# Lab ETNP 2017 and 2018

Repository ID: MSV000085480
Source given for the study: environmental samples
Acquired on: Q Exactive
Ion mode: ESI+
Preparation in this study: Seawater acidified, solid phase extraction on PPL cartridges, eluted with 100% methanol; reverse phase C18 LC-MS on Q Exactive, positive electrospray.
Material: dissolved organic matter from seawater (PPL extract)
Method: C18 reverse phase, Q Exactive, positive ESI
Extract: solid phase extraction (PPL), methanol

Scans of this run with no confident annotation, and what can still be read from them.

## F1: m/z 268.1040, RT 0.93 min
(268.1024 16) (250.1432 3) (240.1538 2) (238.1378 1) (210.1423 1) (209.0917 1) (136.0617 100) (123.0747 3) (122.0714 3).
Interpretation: Tentatively Adenosine, Nc1ncnc2c1ncn2C1OC(CO)C(O)C1O or a related isomer (C10H13N5O4, [M+H]+). Confidence 0.54.
Structure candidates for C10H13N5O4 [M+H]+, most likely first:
Adenosine, Nc1ncnc2c1ncn2C1OC(CO)C(O)C1O: 38%
none of these: 62%
Peaks:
136.0617: C5H6N5+
268.1024: precursor

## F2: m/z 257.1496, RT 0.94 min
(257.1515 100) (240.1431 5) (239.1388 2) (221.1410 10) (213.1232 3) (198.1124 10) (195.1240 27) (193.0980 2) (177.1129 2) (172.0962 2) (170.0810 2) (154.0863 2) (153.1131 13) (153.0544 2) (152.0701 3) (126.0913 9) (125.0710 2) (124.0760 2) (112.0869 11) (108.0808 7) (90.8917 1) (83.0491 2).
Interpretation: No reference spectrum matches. Formula: undetermined. Fragments with one fitting formula: 170.0810 C8H12NO3+, 154.0863 C8H12NO2+, 153.1131 C7H13N4+, 153.0544 C8H9O3+, 126.0913 C7H12NO+, 125.0710 C6H9N2O+, 124.0760 C7H10NO+, 112.0869 C5H10N3+, 108.0808 C7H10N+, 83.0491 C5H7O+.

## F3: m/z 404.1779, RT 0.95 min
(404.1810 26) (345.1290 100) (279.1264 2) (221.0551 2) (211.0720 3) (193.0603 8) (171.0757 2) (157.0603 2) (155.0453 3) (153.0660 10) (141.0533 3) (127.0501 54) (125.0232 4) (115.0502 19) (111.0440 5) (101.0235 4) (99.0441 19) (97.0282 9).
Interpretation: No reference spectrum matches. Formula: undetermined. Fragments with one fitting formula: 153.0660 C7H9N2O2+, 127.0501 C5H7N2O2+, 115.0502 C4H7N2O2+, 99.0441 C5H7O2+, 97.0282 C5H5O2+.

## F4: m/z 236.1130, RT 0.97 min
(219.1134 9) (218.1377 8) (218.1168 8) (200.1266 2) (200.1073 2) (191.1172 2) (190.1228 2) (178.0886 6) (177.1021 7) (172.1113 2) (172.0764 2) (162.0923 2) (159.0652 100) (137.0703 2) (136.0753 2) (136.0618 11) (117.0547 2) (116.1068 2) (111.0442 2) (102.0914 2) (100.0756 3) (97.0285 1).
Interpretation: Likely triacetin, CC(=O)OCC(COC(C)=O)OC(C)=O (C9H14O6, [M+NH4]+). Confidence 0.77.
Structure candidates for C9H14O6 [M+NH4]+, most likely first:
triacetin, CC(=O)OCC(COC(C)=O)OC(C)=O: 77%
none of these: 23%
Peaks:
159.0652: C7H11O4+

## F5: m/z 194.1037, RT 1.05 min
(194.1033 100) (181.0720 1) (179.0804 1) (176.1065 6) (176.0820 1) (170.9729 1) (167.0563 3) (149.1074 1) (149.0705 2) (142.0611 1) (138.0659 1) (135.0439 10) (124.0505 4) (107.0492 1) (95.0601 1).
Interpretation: Likely formula C8H11N5O ([M+H]+, ion C8H12N5O+).

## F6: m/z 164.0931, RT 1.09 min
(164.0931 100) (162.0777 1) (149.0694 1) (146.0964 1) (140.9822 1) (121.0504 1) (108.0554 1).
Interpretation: Tentatively 6-dimethylaminopurine, CN(C)c1ncnc2nc[nH]c12 (C7H9N5, [M+H]+). Confidence 0.56.
Structure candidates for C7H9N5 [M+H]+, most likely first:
6-dimethylaminopurine, CN(C)c1ncnc2nc[nH]c12: 56%
8-methyl-7H-pteridin-4-amine, CN1CC=Nc2c(N)ncnc21: 6%
none of these: 38%
Peaks:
108.0554: C5H6N3+
121.0504: C5H5N4+
149.0694: C6H7N5+•
164.0931: precursor

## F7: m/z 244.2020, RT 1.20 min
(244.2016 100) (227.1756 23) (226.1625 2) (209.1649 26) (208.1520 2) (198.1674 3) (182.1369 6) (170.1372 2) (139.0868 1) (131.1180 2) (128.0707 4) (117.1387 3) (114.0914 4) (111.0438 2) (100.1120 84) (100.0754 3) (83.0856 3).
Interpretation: Tentatively N'-(6-aminohexyl)hexanediamide, NCCCCCCNC(=O)CCCCC(N)=O (C12H25N3O2, [M+H]+). Confidence 0.52.
Structure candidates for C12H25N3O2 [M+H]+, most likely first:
N'-(6-aminohexyl)hexanediamide, NCCCCCCNC(=O)CCCCC(N)=O: 52%
none of these: 48%
Peaks:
100.1120: C6H14N+
114.0914: C6H12NO+
117.1387: C6H17N2+
128.0707: C6H10NO2+
209.1649: C12H21N2O+
227.1756: C12H23N2O2+
244.2016: precursor

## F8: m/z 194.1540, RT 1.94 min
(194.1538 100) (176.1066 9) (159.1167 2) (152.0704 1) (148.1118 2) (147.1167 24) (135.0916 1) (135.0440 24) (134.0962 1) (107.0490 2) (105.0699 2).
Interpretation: Best ion formula, uncertain: C12H20NO+.

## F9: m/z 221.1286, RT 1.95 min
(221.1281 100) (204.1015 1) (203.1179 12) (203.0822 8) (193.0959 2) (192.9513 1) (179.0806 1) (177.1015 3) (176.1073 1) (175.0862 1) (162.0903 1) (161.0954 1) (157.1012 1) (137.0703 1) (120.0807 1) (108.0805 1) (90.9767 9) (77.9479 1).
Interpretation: Ion formula C12H17N2O2+; adduct and structure open.

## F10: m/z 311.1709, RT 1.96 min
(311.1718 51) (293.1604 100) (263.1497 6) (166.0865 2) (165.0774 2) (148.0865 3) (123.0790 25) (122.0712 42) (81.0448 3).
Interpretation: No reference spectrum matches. Tentative formulas, best first: C14H23N4O4+ (score 0.72, explains 100%). Top candidate: [M+H]+ of C14H22N4O4. If C14H23N4O4+: main product ions: 293.1604 C14H21N4O3+, 263.1497 C13H19N4O2+, 122.0712 C6H8N3+. Precursor loses H2O to 293.1604.

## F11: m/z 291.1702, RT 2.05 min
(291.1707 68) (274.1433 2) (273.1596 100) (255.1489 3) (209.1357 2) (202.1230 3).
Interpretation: Tentatively Procaterol, CCC(NC(C)C)C(O)c1ccc(O)c2nc(O)ccc12 or a related isomer (C16H22N2O3, [M+H]+). Confidence 0.63.
Structure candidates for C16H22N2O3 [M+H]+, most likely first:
Procaterol, CCC(NC(C)C)C(O)c1ccc(O)c2nc(O)ccc12: 39%
CC1CC23NC4CCN2C(=O)CCC32C(CC(=O)C42)C1O (in silico): 3%
none of these: 58%
Peaks:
273.1596: C16H21N2O2+
291.1707: precursor

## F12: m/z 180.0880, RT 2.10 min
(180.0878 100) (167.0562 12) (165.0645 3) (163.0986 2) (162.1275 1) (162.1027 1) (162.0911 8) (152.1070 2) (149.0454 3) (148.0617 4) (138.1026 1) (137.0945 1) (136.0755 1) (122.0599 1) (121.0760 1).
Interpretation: Likely siloxane background ion. Confidence 0.95.

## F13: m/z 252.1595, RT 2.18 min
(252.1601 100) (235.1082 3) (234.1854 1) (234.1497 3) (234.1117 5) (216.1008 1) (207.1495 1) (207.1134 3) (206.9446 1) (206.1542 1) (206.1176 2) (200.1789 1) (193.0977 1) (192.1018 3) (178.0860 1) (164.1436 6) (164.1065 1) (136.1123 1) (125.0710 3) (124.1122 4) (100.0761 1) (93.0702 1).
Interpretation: Best ion formula, uncertain: C14H22NO3+. Confidence 0.87.
Peaks:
93.0702: C7H9+
100.0761: C5H10NO+
124.1122: C8H14N+
136.1123: C9H14N+
164.1065: C10H14NO+
164.1436: C11H18N+
178.0860: C10H12NO2+
192.1018: C11H14NO2+
206.1176: C12H16NO2+
206.1542: C13H20NO+
234.1497: C14H20NO2+
252.1601: precursor

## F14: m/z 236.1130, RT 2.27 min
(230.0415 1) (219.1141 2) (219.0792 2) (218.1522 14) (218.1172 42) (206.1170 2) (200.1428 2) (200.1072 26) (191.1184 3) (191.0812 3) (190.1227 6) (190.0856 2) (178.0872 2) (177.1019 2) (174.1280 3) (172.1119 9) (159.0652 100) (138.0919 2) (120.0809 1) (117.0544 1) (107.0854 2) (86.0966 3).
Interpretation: Likely triacetin, CC(=O)OCC(COC(C)=O)OC(C)=O (C9H14O6, [M+NH4]+). Confidence 0.79.
Structure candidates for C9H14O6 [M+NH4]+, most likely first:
triacetin, CC(=O)OCC(COC(C)=O)OC(C)=O: 79%
1,1-diacetyloxypropan-2-yl acetate, CC(=O)OC(C)C(OC(C)=O)OC(C)=O: 4%
none of these: 17%
Peaks:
159.0652: C7H11O4+

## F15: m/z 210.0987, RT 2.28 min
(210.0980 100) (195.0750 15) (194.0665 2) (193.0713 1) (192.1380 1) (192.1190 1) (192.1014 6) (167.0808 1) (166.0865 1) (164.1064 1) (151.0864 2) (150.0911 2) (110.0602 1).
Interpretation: Likely formula C8H11N5O2 ([M+H]+, ion C8H12N5O2+). Confidence 0.78.
Structure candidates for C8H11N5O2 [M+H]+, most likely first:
2-amino-6-methoxy-7,9-dimethylpurin-8-one, COc1nc(N)nc2c1n(C)c(=O)n2C: 9%
8-hydroxy-6-imino-1,3,9-trimethylpurin-2-one, Cn1c(=N)c2nc(O)n(C)c2n(C)c1=O: 5%
none of these: 86%
Peaks:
110.0602: C6H8NO+
193.0713: C8H9N4O2+
194.0665: C7H8N5O2+
195.0750: C7H9N5O2+•
210.0980: precursor

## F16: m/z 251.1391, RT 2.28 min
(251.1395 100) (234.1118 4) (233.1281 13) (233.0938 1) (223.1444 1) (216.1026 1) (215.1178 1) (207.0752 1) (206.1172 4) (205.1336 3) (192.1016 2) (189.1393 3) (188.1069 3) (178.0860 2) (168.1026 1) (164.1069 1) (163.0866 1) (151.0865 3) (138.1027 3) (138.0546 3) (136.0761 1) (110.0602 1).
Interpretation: Ion formula C13H19N2O3+; adduct and structure open. A better scan would help confirm this. Confidence 0.97.
Peaks:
110.0602: C6H8NO+
136.0761: C8H10NO+
138.0546: C7H8NO2+
151.0865: C8H11N2O+
163.0866: C9H11N2O+
164.1069: C10H14NO+
168.1026: C9H14NO2+
178.0860: C10H12NO2+
188.1069: C12H14NO+
189.1393: C12H17N2+
192.1016: C11H14NO2+
205.1336: C12H17N2O+
206.1172: C12H16NO2+
215.1178: C13H15N2O+
216.1026: C13H14NO2+
223.1444: C12H19N2O2+
233.1281: C13H17N2O2+
234.1118: C13H16NO3+
251.1395: precursor

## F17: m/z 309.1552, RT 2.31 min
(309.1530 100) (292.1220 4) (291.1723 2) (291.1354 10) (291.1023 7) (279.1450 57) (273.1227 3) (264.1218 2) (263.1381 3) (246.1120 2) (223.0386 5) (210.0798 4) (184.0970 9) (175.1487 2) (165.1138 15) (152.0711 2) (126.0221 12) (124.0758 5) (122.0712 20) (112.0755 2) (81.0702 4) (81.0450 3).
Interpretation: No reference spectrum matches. Formula: undetermined. Precursor loses CH2O to 279.1450. Fragments with one fitting formula: 165.1138 C8H13N4+, 124.0758 C7H10NO+, 122.0712 C6H8N3+, 81.0702 C6H9+, 81.0450 C4H5N2+.

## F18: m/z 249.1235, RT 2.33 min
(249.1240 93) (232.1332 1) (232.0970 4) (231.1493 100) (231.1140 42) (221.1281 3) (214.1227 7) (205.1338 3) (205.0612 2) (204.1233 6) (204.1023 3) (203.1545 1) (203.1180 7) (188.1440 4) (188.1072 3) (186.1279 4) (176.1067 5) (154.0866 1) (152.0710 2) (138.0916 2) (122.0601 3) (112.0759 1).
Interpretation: Best ion formula, uncertain: C13H17N2O3+.

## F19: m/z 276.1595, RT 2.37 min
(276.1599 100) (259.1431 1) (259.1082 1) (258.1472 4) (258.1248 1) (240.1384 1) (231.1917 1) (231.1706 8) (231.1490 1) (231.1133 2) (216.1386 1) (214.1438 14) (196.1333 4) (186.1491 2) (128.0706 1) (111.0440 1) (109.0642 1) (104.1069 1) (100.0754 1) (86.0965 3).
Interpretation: Best ion formula, uncertain: C16H22NO3+.

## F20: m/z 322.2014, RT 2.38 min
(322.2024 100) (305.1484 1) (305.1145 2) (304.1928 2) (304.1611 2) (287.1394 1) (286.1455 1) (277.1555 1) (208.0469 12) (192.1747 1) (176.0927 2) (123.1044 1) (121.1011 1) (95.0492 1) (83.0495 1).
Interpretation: Best ion formula, uncertain: C18H28NO4+. The call may need more than this one scan.

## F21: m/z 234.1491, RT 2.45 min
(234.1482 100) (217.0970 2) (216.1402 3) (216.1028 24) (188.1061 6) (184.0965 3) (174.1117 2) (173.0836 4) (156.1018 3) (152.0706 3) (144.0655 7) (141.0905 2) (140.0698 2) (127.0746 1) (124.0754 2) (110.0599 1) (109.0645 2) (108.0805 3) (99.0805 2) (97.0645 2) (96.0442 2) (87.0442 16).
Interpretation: Ion formula C14H20NO2+; adduct and structure open.

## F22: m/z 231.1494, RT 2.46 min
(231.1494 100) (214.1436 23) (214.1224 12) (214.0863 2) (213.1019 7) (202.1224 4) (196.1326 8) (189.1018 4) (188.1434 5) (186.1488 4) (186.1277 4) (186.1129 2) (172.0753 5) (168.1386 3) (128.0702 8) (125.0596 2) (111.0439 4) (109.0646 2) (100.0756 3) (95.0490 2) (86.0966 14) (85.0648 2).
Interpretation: Ion formula C14H19N2O+; adduct and structure open.
